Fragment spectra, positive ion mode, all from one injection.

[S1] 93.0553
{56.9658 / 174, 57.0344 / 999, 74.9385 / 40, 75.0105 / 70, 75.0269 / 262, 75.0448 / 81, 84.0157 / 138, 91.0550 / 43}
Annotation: Tentative composition C3H9O3+. The call may need more than this one scan. Retention time: 52 s.
Structure candidates for C3H8O3 [M+H]+, most likely first: Glycerol, OCC(O)CO 0.23; propane-1,1,2-triol, CC(O)C(O)O 0.05; something else 0.72
Peaks: 57.0344 = C3H5O+; 75.0448 = C3H7O2+

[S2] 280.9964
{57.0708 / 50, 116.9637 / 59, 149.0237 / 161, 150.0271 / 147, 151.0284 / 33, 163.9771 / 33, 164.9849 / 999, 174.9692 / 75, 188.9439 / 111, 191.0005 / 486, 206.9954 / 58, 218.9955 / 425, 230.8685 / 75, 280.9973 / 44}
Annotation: Likely iron adduct ion: FeC7H13O8+. Retention time: 50 s.

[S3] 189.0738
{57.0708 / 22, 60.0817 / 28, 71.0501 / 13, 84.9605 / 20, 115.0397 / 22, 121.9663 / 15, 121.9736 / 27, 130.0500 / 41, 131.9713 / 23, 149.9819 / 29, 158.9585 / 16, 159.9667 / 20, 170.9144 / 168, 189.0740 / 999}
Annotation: The ion is C6H14NaO5+. This ion alone may not settle the call. Retention time: 52 s.

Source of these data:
Organism or sample type: Mus musculus
Instrument: Q-Exactive
Study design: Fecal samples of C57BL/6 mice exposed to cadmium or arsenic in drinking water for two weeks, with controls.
Material: feces
Strain: C57BL/6
Time: 2 weeks exposure
Medium: drinking water
Method: nanoLC Q-Exactive positive DDA
Dataset: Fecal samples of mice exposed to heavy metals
